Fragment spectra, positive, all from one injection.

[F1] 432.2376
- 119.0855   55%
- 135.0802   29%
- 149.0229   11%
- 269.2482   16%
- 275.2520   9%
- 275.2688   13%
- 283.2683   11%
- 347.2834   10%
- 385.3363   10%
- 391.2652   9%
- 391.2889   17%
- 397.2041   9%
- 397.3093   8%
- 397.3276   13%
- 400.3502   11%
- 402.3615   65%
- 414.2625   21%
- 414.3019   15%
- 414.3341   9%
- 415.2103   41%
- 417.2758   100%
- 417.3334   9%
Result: Precursor loses NH3 to 415.2103. Small ions: 119.0855 C9H11+. Retention time: 3.0 min.

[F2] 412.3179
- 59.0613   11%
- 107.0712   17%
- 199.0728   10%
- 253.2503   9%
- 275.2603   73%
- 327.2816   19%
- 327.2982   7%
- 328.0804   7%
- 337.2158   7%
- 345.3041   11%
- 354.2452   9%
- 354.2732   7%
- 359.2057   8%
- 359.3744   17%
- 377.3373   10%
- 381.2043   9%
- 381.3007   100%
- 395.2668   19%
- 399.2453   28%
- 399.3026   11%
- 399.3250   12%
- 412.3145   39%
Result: Tentative formulas, best first: C22H42N3O4+ 0.15. Small ions: 107.0712 C4H11O3+, 59.0613 C2H7N2+. Retention time: 3.1 min.

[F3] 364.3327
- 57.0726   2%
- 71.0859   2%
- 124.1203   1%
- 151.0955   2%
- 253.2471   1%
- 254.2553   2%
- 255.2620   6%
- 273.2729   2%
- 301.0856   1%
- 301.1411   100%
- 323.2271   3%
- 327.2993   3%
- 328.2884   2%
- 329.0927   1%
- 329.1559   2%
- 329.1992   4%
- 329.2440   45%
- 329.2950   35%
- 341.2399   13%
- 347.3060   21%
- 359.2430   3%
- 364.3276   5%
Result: Tentative composition C20H44NO4+. What was isolated is the M+2 isotope of that ion. Retention time: 3.1 min.

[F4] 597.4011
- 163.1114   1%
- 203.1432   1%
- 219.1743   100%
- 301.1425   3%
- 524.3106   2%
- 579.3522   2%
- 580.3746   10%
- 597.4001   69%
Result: Likely Cn1c(=O)n(Cc2cc(C(C)(C)C)c(O)c(C(C)(C)C)c2)c(=O)n(Cc2cc(C(C)(C)C)c(O)c(C(C)(C)C)c2)c1=O (C34H49N3O5, [M+NH4]+). This ion alone may not settle the call. Retention time: 3.2 min.
Peaks:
  219.1743: C15H23O+ (piece *Cc1cc(C(C)(C)C)c(O)c(C(C)(C)C)c1)
  580.3746: C34H50N3O5+
  597.4001: C34H53N4O5+ (precursor)

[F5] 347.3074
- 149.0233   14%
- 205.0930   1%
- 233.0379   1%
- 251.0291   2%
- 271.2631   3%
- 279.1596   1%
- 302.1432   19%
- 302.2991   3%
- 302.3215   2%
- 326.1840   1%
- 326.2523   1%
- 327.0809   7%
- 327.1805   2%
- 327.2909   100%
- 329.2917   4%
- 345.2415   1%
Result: Tentatively the lipid MG 17:0 (C20H40O4, [M+H]+). What was isolated is the M+2 isotope of that ion. Retention time: 3.2 min.

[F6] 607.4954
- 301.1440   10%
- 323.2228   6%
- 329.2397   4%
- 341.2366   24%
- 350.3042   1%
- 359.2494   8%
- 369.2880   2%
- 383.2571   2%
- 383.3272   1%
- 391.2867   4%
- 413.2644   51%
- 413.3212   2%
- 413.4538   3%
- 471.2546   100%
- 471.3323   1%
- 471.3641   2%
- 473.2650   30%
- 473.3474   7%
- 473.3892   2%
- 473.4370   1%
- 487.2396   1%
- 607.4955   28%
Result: Tentative composition C37H67O6+. Much of the strong signal is not assigned to this ion. Retention time: 3.2 min.

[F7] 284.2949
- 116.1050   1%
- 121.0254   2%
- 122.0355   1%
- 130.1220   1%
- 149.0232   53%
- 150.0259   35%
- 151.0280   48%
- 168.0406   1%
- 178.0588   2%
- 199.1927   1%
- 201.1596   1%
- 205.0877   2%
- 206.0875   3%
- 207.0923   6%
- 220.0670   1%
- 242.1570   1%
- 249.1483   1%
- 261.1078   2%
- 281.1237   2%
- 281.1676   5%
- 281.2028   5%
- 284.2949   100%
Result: Tentative composition C18H38NO+. Much of the strong signal is not assigned to this ion. Retention time: 3.3 min.

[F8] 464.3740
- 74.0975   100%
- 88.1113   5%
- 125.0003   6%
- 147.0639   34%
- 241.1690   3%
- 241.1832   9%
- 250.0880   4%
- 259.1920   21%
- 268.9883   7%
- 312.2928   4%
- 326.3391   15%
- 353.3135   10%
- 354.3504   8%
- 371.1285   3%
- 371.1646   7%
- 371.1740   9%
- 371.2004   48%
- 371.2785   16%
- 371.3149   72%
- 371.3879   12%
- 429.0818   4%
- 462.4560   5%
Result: Small ions: 88.1113 C5H14N+, 74.0975 C4H12N+. Retention time: 3.4 min.

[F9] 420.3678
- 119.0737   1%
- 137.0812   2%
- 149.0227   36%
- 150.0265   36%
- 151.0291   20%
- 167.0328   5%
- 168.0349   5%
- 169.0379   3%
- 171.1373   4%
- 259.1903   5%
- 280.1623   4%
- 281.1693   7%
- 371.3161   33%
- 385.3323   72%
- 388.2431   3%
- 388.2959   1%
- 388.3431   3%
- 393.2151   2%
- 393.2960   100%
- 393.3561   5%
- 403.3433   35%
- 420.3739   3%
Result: Precursor loses NH3 to 403.3433, H2O + NH3 to 385.3323. Retention time: 3.5 min.

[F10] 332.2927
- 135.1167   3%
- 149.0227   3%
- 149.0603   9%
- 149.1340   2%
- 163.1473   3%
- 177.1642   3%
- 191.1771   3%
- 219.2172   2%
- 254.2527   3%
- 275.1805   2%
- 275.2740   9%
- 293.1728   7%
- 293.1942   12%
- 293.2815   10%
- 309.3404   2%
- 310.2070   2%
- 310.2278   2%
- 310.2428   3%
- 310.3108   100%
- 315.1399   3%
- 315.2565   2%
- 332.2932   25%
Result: Tentative composition C20H39NNaO+. Much of the strong signal is not assigned to this ion. Retention time: 3.5 min.

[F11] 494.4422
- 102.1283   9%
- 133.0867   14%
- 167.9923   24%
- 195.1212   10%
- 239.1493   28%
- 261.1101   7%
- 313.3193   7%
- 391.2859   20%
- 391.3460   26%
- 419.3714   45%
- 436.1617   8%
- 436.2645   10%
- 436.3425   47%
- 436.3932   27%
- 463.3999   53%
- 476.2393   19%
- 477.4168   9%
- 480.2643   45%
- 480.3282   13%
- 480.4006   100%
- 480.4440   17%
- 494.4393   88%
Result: Precursor loses CH5N to 463.3999. Small ions: 133.0867 C6H13O3+, 102.1283 C6H16N+. Retention time: 3.6 min.

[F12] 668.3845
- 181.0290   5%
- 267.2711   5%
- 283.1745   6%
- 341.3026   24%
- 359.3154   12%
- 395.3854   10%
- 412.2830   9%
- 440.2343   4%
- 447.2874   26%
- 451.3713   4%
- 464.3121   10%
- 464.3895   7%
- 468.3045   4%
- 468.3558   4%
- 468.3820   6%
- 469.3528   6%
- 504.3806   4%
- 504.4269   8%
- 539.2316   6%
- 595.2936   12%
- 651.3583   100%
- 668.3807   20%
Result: Precursor loses NH3 to 651.3583. Retention time: 3.7 min.

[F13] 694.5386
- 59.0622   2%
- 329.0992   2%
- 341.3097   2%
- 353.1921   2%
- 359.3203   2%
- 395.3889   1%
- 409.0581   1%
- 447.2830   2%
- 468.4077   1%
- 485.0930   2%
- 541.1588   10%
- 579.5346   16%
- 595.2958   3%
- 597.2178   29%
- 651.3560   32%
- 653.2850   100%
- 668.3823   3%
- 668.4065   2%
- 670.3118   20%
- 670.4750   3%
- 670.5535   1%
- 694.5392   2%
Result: Tentative composition C37H77NO8P+. Much of the strong signal is not assigned to this ion. Retention time: 3.7 min.

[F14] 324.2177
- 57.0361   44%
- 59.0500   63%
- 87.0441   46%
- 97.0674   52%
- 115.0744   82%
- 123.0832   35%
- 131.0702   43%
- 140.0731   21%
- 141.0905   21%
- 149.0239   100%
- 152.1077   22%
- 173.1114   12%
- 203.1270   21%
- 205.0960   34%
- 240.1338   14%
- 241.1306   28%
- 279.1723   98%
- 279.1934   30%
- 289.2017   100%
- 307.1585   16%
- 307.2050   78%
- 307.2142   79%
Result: Tentative composition C18H30NO4+. Retention time: 3.7 min.

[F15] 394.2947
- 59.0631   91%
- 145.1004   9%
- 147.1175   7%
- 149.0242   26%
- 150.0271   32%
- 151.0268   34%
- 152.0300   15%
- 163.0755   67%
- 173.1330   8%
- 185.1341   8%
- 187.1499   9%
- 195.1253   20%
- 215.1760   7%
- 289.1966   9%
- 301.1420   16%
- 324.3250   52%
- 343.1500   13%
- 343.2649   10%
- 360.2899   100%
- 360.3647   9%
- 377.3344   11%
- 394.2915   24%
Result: Small ions: 173.1330 C13H17+, 147.1175 C11H15+. Retention time: 3.8 min.

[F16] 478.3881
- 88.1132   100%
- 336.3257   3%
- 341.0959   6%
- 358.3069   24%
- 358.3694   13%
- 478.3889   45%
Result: Tentative composition C29H52NO4+. A better scan would help confirm this. Retention time: 3.8 min.
Peaks:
  88.1132: C5H14N+
  358.3694: C22H48NO2+
  478.3889: C29H52NO4+ (precursor)

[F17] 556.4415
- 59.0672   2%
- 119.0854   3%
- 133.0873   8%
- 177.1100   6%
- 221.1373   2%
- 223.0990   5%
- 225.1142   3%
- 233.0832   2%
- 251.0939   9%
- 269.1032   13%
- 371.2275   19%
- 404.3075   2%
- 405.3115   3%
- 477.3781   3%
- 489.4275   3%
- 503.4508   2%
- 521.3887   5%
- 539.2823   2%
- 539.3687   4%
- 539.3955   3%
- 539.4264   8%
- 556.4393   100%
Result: C28H62NO9+; most likely C28H58O9 as [M+NH4]+. No structure assigned. Retention time: 3.8 min.

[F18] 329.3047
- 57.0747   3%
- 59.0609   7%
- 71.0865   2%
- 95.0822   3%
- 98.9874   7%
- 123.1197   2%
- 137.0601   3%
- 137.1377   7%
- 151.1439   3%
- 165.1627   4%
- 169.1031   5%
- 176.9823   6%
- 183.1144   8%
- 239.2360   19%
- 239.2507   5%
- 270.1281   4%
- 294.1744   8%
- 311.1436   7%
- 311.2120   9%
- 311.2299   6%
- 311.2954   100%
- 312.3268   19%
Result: C20H41O3+; most likely C20H40O3 as [M+H]+. No structure assigned. Retention time: 3.9 min.
Peaks:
  239.2360: C16H31O+
  311.2954: C20H39O2+
Candidates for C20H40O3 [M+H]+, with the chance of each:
  Glycol stearate, CCCCCCCCCCCCCCCCCC(=O)OCCO: 33%
  2-hydroxyphytanic acid, CC(C)CCCC(C)CCCC(C)CCCC(C)C(O)C(=O)O: 7%
  3-hydroxyeicosanoate, CCCCCCCCCCCCCCCCCC(O)CC(=O)O: 6%
  other: 54%

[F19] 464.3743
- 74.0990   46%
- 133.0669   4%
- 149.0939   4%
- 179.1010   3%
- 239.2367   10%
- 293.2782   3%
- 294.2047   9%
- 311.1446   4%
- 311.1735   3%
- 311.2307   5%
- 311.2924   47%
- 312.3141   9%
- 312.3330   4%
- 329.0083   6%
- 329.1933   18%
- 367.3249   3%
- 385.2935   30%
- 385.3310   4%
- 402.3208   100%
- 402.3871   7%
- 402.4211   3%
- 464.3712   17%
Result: Tentative composition C28H50NO4+. A better scan would help confirm this. Much of the strong signal is not assigned to this ion. Retention time: 3.9 min.

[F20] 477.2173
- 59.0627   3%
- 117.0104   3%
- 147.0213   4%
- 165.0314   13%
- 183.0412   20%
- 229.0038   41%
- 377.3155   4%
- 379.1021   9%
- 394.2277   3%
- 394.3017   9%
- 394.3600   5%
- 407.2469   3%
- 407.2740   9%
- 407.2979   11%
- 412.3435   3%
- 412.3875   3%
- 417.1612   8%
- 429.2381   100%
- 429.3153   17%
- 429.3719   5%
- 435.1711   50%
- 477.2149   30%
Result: Tentative formulas, best first: C22H39O7P2+ 0.10. Precursor loses C3H6 to 435.1711. Retention time: 3.9 min.

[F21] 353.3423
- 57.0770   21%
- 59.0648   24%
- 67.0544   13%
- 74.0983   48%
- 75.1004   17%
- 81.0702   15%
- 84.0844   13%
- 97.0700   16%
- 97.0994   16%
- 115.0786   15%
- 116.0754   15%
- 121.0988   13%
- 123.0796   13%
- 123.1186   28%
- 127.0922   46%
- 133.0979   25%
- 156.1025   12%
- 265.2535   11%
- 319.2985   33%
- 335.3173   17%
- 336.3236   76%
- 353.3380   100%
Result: Small ions: 81.0702 C6H9+, 67.0544 C5H7+. Retention time: 4.0 min.

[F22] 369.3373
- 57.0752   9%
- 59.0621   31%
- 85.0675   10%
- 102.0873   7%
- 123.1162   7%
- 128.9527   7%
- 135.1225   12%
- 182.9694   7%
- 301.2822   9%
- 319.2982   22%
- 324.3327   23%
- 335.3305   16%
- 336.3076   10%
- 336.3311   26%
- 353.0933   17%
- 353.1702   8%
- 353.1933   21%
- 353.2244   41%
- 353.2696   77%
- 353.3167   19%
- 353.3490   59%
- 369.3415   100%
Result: No confident match or formula. Retention time: 4.0 min.

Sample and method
Run type: pooled QC
Dataset: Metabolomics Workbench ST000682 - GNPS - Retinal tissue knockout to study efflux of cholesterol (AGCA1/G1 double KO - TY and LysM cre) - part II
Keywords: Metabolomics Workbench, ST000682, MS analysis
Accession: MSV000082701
